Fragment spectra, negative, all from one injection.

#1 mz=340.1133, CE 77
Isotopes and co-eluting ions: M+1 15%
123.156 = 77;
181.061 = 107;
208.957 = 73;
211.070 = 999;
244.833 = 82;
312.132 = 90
[M+Na-2H]- of C12H21N3O7; best candidate, uncertain: gamma-glutamyl-meso-diaminopimelic acid, NC(CCCC(NC(=O)CCC(N)C(=O)O)C(=O)O)C(=O)O. Likely class: Carboxylic acids and derivatives. Another ion of the same compound would help confirm this. Estimated probability 0.60. Retention 833 s.
Peak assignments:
- 211.070 C7H12N2NaO4-
- 181.061 C8H9N2O3-

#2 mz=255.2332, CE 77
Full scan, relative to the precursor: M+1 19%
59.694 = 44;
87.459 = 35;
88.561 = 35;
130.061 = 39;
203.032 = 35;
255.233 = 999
Composition C16H31O2-; not identified further. This scan alone may not settle the call. Retention 833 s.

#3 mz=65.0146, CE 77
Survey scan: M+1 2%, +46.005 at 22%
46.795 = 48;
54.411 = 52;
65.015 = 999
Ion formula probably C3HN2-. This scan alone may not settle the call. Retention 833 s.

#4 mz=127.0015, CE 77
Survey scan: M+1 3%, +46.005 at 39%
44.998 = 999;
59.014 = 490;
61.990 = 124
Probably not a sample metabolite as such: salt cluster ion, C3H4O4Na-. Estimated probability 0.95. Retention 833 s.

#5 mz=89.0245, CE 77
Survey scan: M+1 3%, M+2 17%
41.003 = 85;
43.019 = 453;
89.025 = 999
Composition C3H5O3-; not identified further. Estimated probability 1.00. Retention 834 s.
Peak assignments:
- 89.025 C3H5O3- (precursor)
- 43.019 C2H3O- (CH2O2 lost)
- 41.003 C2HO- (CH4O2 lost)

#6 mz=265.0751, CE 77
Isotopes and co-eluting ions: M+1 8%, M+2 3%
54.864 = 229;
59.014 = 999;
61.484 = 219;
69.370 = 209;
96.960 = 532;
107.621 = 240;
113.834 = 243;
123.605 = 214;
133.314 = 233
Ion formula probably C10H17O6S-. This scan alone may not settle the call. Some main peaks are unassigned, so the spectrum may be mixed. Retention 834 s.

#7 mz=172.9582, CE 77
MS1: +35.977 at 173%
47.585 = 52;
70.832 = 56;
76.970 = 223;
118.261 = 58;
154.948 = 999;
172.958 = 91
Composition C2H5O5S2-; not identified further. This scan alone may not settle the call. Estimated probability 0.92. Retention 834 s.
Peak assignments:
- 172.958 C2H5O5S2- (precursor)
- 154.948 C2H3O4S2- (H2O lost)
- 76.970 CHO2S- (CH4O3S lost)

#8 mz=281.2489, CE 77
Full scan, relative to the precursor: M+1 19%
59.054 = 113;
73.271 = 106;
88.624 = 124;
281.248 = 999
Composition C18H33O2-; not identified further. This scan alone may not settle the call. Retention 834 s.

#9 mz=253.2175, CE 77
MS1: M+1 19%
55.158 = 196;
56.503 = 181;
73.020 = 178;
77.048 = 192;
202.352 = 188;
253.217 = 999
Composition C16H29O2-; not identified further. This scan alone may not settle the call. Retention 834 s.

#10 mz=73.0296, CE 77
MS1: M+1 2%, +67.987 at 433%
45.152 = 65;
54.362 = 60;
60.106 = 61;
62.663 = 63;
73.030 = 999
Composition C3H5O2-; not identified further. This scan alone may not settle the call. Retention 835 s.

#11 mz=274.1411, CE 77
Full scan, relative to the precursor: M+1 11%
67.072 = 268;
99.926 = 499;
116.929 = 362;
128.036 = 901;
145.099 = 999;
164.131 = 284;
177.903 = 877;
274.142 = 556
Ion formula probably C11H20N3O5-. This scan alone may not settle the call. Retention 835 s.

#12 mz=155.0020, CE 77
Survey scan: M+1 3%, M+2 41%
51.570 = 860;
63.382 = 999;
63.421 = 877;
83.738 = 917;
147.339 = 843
Ion formula probably C3H7O5S-. This scan alone may not settle the call. Some main peaks are unassigned, so the spectrum may be mixed. Retention 836 s.

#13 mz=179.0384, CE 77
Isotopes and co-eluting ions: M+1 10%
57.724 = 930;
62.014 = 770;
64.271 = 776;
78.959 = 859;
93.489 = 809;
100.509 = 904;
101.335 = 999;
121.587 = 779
Ion formula probably C6H11O4S-. This scan alone may not settle the call. Some main peaks are unassigned, so the spectrum may be mixed. Retention 836 s.

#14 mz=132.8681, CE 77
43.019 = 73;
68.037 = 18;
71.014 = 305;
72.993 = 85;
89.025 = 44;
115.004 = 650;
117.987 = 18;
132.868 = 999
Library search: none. No confident formula. The spectrum may be mixed. Retention 837 s.

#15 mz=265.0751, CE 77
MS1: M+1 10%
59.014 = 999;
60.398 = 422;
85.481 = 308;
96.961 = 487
Ion formula probably C10H17O6S-. This scan alone may not settle the call. Estimated probability 0.87. Retention 837 s.
Peak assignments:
- 96.961 HO4S-
- 59.014 C2H3O2-

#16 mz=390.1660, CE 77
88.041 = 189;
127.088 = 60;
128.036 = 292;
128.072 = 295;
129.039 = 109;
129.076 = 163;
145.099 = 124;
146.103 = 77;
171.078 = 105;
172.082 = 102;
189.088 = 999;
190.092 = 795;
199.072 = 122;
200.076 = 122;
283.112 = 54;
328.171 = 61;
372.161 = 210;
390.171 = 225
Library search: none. No confident formula. Retention 838 s.

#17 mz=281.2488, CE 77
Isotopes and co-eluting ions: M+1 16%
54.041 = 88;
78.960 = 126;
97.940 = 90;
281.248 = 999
Composition C18H33O2-; not identified further. Retention 838 s.

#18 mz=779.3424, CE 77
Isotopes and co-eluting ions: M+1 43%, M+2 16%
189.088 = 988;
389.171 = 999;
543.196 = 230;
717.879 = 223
Tentatively alanyl-gamma-glutamyl-meso-diaminopimelic acid, CC(N)C(=O)NC(CCC(=O)NC(CCCC(N)C(=O)O)C(=O)O)C(=O)O or a related isomer (C15H26N4O8, [2M-H]-). Another ion of the same compound would help confirm this. Estimated probability 0.60. Retention 838 s.
Peak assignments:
- 543.196 C22H31N4O12-
- 389.171 C20H25N2O6-
- 189.088 C7H13N2O4-

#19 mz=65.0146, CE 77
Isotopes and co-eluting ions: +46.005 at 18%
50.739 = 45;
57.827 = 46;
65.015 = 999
Composition C3HN2-; not identified further. This scan alone may not settle the call. Retention 838 s.

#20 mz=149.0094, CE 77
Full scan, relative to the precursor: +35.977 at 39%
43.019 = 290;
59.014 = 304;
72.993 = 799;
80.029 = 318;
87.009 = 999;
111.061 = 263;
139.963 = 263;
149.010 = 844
[M-H]- of C4H6O6, probably Tartaric acid, O=C(O)C(O)C(O)C(=O)O. Estimated probability 0.77. Retention 839 s.
Candidates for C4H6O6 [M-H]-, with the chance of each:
- Tartaric acid, O=C(O)C(O)C(O)C(=O)O (0.77)
- 3-carboxyoxy-2-hydroxypropanoic acid, O=C(O)OCC(O)C(=O)O (0.03)
- other (0.20)
Peak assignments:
- 149.010 C4H5O6- (precursor)
- 87.009 C3H3O3- (CH2O3 lost)
- 72.993 C2HO3- (C2H4O3 lost)
- 59.014 C2H3O2- acetate or sugar cross-ring ion
- 43.019 C2H3O-

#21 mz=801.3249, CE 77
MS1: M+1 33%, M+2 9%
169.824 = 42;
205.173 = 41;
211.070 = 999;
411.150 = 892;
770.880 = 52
Ion formula probably C30H50N8NaO16-. Another ion of the same compound would help confirm this. Estimated probability 0.79. Retention 839 s.

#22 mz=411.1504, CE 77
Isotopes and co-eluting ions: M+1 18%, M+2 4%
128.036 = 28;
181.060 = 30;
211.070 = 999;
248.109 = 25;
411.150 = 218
[M+Na-2H]- of C15H26N4O8; probably alanyl-gamma-glutamyl-meso-diaminopimelic acid, CC(N)C(=O)NC(CCC(=O)NC(CCCC(N)C(=O)O)C(=O)O)C(=O)O or a near isomer. Another ion of the same compound would help confirm this. Estimated probability 0.70. Retention 839 s.
Peak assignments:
- 411.150 C15H24N4NaO8- (precursor)
- 211.070 C7H12N2NaO4-

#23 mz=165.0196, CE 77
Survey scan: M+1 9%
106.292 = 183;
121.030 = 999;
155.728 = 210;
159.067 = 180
Likely formula C8H6O4 ([M-H]-, ion C8H5O4-). This scan alone may not settle the call. Estimated probability 0.90. Retention 839 s.
Peak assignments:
- 121.030 C7H5O2- (CO2 lost)

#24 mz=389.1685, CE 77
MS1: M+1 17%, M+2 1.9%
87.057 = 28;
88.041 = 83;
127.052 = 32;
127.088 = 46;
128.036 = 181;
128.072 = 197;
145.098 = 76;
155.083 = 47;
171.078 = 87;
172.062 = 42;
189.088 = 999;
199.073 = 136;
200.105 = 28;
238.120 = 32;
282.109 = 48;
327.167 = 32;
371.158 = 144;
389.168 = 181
[M-H]- of C15H26N4O8; probably alanyl-gamma-glutamyl-meso-diaminopimelic acid, CC(N)C(=O)NC(CCC(=O)NC(CCCC(N)C(=O)O)C(=O)O)C(=O)O or a near isomer. Estimated probability 0.74. Retention 840 s.
Candidates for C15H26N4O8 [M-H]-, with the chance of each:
- alanyl-gamma-glutamyl-meso-diaminopimelic acid, CC(N)C(=O)NC(CCC(=O)NC(CCCC(N)C(=O)O)C(=O)O)C(=O)O (0.74)
- CC(N)C(=O)NC(CCC(=O)O)C(=O)NC(CCCC(N)C(=O)O)C(=O)O (0.05)
- other (0.21)
Peak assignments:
- 389.168 C15H25N4O8- (precursor)
- 371.158 C15H23N4O7- (H2O lost)
- 282.109 C12H16N3O5-
- 199.073 C8H11N2O4-
- 189.088 C7H13N2O4-
- 172.062 C7H10NO4-
- 171.078 C7H11N2O3-
- 155.083 C7H11N2O2-
- 145.098 C6H13N2O2-
- 128.072 C6H10NO2-
- 128.036 C5H6NO3-
- 127.088 C6H11N2O-
- 88.041 C3H6NO2-

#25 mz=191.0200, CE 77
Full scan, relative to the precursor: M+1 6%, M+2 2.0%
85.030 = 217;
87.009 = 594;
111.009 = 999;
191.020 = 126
[M-H]- of C6H8O7; probably Citric acid, O=C(O)CC(O)(CC(=O)O)C(=O)O or a near isomer. Likely class: Carboxylic acids and derivatives. Estimated probability 0.72. Retention 840 s.
Candidates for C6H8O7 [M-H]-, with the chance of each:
- Citric acid, O=C(O)CC(O)(CC(=O)O)C(=O)O (0.44)
- other (0.56)
Peak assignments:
- 191.020 C6H7O7- (precursor)
- 111.009 C5H3O3- (CH4O4 lost)
- 87.009 C3H3O3-
- 85.030 C4H5O2-

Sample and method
Organism: Escherichia coli
Mass spectrometer: Thermo Orbitrap Exploris 240
Preparation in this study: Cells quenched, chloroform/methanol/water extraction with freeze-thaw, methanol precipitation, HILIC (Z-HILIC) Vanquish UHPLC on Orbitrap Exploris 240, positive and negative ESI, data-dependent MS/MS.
Run details: strain: clinical isolate; time: 2 h; dose: 4x MIC; material: bacterial cell pellet
Project: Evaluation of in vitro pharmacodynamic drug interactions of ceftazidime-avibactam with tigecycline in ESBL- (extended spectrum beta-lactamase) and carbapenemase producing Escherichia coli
